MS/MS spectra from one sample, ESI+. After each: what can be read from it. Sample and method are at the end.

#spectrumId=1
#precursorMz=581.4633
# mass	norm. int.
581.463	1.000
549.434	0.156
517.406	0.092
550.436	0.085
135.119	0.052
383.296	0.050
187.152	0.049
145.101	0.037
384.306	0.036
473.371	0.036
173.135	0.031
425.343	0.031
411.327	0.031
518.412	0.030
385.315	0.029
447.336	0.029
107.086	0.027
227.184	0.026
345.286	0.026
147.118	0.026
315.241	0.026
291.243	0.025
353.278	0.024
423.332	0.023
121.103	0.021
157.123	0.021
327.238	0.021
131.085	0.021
Mass differences fit CH4O to 549.434. By mass alone: 147.118 C11H15+, 135.119 C10H15+, 121.103 C9H13+. Eluted at 20.3 min.

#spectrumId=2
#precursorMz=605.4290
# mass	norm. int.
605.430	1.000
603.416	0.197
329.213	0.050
Ion formula probably C30H62NaO10+. This scan alone may not settle the call. Eluted at 20.8 min.

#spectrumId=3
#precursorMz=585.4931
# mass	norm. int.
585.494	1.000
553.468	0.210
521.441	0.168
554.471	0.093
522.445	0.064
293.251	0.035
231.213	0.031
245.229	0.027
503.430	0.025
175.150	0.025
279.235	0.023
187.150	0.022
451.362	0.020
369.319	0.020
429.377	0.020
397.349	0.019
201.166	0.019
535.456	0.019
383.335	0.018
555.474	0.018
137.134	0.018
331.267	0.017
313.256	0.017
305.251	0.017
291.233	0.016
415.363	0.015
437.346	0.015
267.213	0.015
Mass differences fit CH4O to 553.468. Tentative formulas, best first: C38H65O4+ 0.50. Top candidate: [M+H]+ of C38H64O4. Under C38H65O4+: peaks explained: 553.468 C37H61O3+, 535.456 C37H59O2+, 521.441 C36H57O2+, 503.430 C36H55O+, 429.377 C29H49O2+, 415.363 C28H47O2+, 397.349 C28H45O+, 383.335 C27H43O+, 369.319 C26H41O+, 331.267 C22H35O2+, 313.256 C22H33O+, 305.251 C20H33O2+, 293.251 C19H33O2+, 291.233 C19H31O2+, 279.235 C18H31O2+, 267.213 C20H27+, 245.229 C18H29+, 231.213 C17H27+, 201.166 C15H21+, 187.150 C14H19+, 175.150 C13H19+, 137.134 C10H17+. Eluted at 21.2 min.

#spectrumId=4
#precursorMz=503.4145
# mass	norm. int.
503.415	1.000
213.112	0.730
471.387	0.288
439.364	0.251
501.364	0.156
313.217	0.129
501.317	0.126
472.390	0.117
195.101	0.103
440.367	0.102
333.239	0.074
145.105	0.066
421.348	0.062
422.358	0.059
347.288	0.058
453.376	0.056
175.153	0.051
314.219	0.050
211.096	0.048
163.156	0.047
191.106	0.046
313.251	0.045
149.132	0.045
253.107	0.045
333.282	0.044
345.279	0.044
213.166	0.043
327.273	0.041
Ion formula probably C32H55O4+. (p = 0.54). Eluted at 21.4 min.
Peak formulas, by exact mass: 149.132: C11H17+; 213.112: C11H17O4+; 213.166: C16H21+; 327.273: C23H35O+; 333.282: C22H37O2+; 345.279: C23H37O2+; 421.348: C30H45O+; 439.364: C30H47O2+; 453.376: C31H49O2+; 471.387: C31H51O3+; 503.415: C32H55O4+ precursor

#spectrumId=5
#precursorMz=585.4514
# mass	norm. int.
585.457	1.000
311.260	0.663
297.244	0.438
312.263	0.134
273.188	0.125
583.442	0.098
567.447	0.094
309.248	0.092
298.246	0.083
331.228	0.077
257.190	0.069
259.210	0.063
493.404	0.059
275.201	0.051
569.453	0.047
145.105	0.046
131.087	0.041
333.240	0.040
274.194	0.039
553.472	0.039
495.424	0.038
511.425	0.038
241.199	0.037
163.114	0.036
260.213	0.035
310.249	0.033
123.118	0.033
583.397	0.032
Ion formula probably C37H61O5+. Eluted at 21.7 min.
Peak formulas, by exact mass: 123.118: C9H15+; 131.087: C10H11+; 163.114: C11H15O+; 241.199: C18H25+; 257.190: C18H25O+; 259.210: C18H27O+; 273.188: C18H25O2+; 275.201: C18H27O2+; 297.244: C18H33O3+; 309.248: C19H33O3+; 311.260: C19H35O3+; 331.228: C21H31O3+; 493.404: C34H53O2+; 495.424: C34H55O2+; 567.447: C37H59O4+; 585.457: C37H61O5+ precursor

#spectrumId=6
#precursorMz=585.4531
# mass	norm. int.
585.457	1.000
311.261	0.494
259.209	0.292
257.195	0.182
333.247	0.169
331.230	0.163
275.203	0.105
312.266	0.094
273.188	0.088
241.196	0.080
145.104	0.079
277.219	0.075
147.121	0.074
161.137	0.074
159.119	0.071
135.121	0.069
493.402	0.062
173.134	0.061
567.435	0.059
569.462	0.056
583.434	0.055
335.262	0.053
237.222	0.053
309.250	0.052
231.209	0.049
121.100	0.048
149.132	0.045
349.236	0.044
Ion formula probably C37H61O5+. Eluted at 21.9 min.
Peak formulas, by exact mass: 145.104: C11H13+; 149.132: C11H17+; 159.119: C12H15+; 173.134: C13H17+; 237.222: C16H29O+; 241.196: C18H25+; 257.195: C18H25O+; 259.209: C18H27O+; 273.188: C18H25O2+; 275.203: C18H27O2+; 277.219: C18H29O2+; 311.261: C19H35O3+; 331.230: C21H31O3+; 333.247: C21H33O3+; 335.262: C21H35O3+; 585.457: C37H61O5+ precursor

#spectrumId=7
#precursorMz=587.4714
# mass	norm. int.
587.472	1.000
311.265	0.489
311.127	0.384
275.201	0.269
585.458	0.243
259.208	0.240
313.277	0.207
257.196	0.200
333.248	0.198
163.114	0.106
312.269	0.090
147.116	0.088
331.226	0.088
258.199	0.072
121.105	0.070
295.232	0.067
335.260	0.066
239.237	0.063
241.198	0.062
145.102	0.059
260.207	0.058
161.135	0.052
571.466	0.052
Ion formula probably C37H63O5+. Eluted at 22.1 min.

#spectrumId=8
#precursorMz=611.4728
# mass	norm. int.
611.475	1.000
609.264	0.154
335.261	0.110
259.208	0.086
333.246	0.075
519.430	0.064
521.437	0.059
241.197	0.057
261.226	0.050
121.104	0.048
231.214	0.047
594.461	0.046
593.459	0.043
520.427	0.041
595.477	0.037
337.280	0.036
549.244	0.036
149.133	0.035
Ion formula probably C39H63O5+. Likely class: Glycerolipids. (p = 0.78). Eluted at 22.3 min.
Peak formulas, by exact mass: 149.133: C11H17+; 231.214: C17H27+; 241.197: C18H25+; 259.208: C18H27O+; 261.226: C18H29O+; 333.246: C21H33O3+; 335.261: C21H35O3+; 337.280: C21H37O3+; 521.437: C36H57O2+; 593.459: C39H61O4+; 611.475: C39H63O5+ precursor

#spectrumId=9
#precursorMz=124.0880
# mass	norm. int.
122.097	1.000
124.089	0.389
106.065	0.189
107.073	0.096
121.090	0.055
Ion formula probably C6H10N3+. The call may need more than this one scan. Eluted at 27.4 min.

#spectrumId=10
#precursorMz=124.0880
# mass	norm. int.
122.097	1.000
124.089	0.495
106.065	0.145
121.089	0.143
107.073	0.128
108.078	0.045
Ion formula probably C6H10N3+. The call may need more than this one scan. Eluted at 27.6 min.

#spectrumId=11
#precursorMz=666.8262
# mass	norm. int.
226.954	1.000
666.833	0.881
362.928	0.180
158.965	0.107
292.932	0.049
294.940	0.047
Likely inorganic or metal-containing ion. (p = 0.80). Eluted at 28.8 min.

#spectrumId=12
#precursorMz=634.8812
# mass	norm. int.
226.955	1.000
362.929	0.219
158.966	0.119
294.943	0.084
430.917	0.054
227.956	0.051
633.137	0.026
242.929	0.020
Likely inorganic or metal-containing ion. (p = 0.80). Eluted at 29.1 min.

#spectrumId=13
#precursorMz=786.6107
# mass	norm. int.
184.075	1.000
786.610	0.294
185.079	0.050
Ion formula probably C44H85NO8P+. This scan alone may not settle the call. (p = 0.75). Eluted at 29.9 min.

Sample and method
Species: Desmonostoc sp.
Acquired on: impact
Sample: fraction: BA8; strain: Cc2 (strain 142)
Data set: Fractionation of strain 142 and 5
Accession: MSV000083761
